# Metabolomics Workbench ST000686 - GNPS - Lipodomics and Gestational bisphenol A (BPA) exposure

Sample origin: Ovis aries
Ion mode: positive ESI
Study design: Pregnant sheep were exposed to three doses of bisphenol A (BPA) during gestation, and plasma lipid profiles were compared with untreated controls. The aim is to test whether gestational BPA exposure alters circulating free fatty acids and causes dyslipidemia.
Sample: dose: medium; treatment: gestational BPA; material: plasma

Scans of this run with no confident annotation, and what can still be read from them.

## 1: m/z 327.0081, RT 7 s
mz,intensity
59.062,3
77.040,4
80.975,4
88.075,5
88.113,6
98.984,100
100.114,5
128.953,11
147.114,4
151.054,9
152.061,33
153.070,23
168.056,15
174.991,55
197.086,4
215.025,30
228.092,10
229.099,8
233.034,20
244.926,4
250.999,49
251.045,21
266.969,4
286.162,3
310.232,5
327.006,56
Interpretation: C9H19Cl3O4P+; most likely C9H18Cl3O4P as [M+H]+. No structure assigned.

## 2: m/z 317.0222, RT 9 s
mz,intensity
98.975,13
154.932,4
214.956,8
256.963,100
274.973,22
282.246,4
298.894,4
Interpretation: Likely inorganic or metal-containing ion. (p = 0.80)

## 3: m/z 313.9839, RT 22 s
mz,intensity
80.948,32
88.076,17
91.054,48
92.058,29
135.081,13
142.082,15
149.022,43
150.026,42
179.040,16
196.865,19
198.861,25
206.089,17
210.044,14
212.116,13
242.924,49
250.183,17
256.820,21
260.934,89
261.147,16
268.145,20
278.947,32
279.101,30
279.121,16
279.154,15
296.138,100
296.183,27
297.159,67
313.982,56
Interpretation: Neutral losses: H2O + NH3 to 278.947. Fragments with one fitting formula: 91.054 C7H7+, 88.076 C4H10NO+. Often a marker: 91.054 (benzyl or tropylium); isomers are possible. No formula scored well. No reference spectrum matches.

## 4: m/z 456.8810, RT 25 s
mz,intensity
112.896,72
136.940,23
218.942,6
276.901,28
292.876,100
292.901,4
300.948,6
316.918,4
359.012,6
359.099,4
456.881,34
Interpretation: Likely inorganic or metal-containing ion. (p = 0.80)

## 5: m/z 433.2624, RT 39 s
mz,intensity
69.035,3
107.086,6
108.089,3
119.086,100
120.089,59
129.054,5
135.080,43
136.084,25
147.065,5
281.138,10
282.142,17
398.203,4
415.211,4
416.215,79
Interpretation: Fragments with one fitting formula: 119.086 C9H11+, 107.086 C8H11+. No formula scored well. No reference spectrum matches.

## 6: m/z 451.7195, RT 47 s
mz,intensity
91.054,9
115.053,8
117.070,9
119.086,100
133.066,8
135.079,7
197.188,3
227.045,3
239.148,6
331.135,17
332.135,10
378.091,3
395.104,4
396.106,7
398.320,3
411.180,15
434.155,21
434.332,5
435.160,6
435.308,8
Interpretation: Fragments with one fitting formula: 119.086 C9H11+, 117.070 C9H9+, 91.054 C7H7+. No formula scored well. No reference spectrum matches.

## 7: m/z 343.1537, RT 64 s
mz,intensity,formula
105.034,22,C7H5O+
163.075,100,C10H11O2+
302.141,5,
325.216,4,
343.154,3,C20H23O5+ (precursor)
Interpretation: Tentatively Di(propylene glycol) dibenzoate, CC(COCC(C)OC(=O)c1ccccc1)OC(=O)c1ccccc1 (C20H22O5, [M+H]+). (p = 0.69).
Ranked candidates for C20H22O5 [M+H]+: Di(propylene glycol) dibenzoate, CC(COCC(C)OC(=O)c1ccccc1)OC(=O)c1ccccc1: 69% | 2-(2-benzoyloxypropoxy)propyl benzoate, CC(COC(=O)c1ccccc1)OCC(C)OC(=O)c1ccccc1: 9% | 3-(3-benzoyloxypropoxy)propyl benzoate, O=C(OCCCOCCCOC(=O)c1ccccc1)c1ccccc1: 8% | 2-(1-benzoyloxypropan-2-yloxy)propyl benzoate, CC(COC(=O)c1ccccc1)OC(C)COC(=O)c1ccccc1: 8% | none of these: 6%

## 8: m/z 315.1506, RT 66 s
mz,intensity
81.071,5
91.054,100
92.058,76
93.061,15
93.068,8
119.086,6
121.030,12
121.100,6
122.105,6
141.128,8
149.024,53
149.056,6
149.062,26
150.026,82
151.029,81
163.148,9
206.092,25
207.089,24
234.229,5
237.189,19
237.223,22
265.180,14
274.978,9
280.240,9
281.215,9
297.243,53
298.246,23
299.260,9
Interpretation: Tentative composition C19H21O4+. What was isolated is the M+2 isotope of that ion.

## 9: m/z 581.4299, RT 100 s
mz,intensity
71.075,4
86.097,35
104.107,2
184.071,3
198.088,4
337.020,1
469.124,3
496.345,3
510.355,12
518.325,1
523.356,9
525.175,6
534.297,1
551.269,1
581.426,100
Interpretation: Fragments with one fitting formula: 104.107 C5H14NO+, 86.097 C5H12N+. No formula scored well. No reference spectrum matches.

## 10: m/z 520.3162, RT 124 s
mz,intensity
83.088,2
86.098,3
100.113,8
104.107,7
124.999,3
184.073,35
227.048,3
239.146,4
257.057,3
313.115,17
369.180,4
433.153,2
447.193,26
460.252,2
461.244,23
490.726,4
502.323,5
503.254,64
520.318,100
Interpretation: Neutral losses: C3H9N to 461.244. Fragments with one fitting formula: 104.107 C5H14NO+. No formula scored well. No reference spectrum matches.

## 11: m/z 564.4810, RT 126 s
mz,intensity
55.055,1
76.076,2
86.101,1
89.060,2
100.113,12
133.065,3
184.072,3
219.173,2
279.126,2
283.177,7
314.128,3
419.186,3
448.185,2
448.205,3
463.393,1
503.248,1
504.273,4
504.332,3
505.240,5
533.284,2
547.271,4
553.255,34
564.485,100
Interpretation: Fragments with one fitting formula: 100.113 C6H14N+, 89.060 C4H9O2+, 76.076 C3H10NO+. No formula scored well. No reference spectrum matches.

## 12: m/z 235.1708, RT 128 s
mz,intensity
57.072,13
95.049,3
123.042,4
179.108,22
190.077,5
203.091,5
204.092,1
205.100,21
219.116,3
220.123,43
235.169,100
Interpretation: Ion formula C15H23O2+; adduct and structure open.

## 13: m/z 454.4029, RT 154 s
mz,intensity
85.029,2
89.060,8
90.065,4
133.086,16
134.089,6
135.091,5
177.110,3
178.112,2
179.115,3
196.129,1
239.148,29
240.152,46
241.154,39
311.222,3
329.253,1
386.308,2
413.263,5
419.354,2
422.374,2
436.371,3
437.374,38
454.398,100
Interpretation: Neutral losses: NH3 to 437.374. Fragments with one fitting formula: 89.060 C4H9O2+. Often a marker: 89.060 (polyethylene glycol unit); isomers are possible. No formula scored well. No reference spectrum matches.

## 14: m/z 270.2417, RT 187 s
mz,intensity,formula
55.058,8,
67.057,22,
69.071,21,C5H9+
81.070,19,C6H9+
83.085,15,C6H11+
85.068,6,
95.085,26,C7H11+
97.107,6,
99.077,4,
109.099,4,
133.087,10,
133.100,18,C10H13+
147.115,8,
151.114,8,
175.149,44,C13H19+ (loss of C3H13NO2)
193.158,38,C13H21O+ (loss of C3H11NO)
211.170,39,C13H23O2+ (loss of C3H9N)
228.194,100,
229.178,3,
252.123,13,
270.242,60,C16H32NO2+ (precursor)
Interpretation: Ion formula C16H32NO2+; adduct and structure open. (p = 0.98)

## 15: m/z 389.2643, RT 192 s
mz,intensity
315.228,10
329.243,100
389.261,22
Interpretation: Neutral losses: C2H4O2 to 329.243. Candidate ion formulas, none certain: C19H37N2O6+, score 0.58. Top candidate: [M+H]+ of C19H36N2O6. If C19H37N2O6+: fragments: 329.243 C17H33N2O4+, 315.228 C16H31N2O4+. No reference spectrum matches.

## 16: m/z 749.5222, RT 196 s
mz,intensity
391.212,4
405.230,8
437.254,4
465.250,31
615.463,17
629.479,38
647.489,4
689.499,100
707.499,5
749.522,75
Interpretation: Neutral losses: C2H4O2 to 689.499. Candidate ion formulas, none certain: C43H73O10+, score 0.23. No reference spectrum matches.

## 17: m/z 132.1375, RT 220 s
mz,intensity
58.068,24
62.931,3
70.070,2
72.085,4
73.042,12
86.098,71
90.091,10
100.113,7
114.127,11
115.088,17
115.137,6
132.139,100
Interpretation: Neutral losses: H2O to 114.127, C3H6 to 90.091. Fragments with one fitting formula: 114.127 C7H16N+, 90.091 C4H12NO+. No formula scored well. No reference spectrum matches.

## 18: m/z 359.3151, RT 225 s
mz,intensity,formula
57.072,6,
71.087,8,
85.102,4,
109.102,3,
123.117,6,C9H15+
163.075,6,
257.966,5,
267.268,19,C18H35O+ (loss of C3H8O3)
285.280,3,
299.309,3,
301.139,9,
316.963,3,
341.305,100,C21H41O3+ (loss of H2O)
341.358,6,
342.096,23,
359.312,43,C21H43O4+ (precursor)
Interpretation: Probably MG 18:0, C21H42O4, as [M+H]+. A better scan would help confirm this. (p = 0.70)

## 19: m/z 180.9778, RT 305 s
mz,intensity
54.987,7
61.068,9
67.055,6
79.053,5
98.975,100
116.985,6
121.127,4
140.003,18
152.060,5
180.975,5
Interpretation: Likely inorganic or metal-containing ion. (p = 0.80)
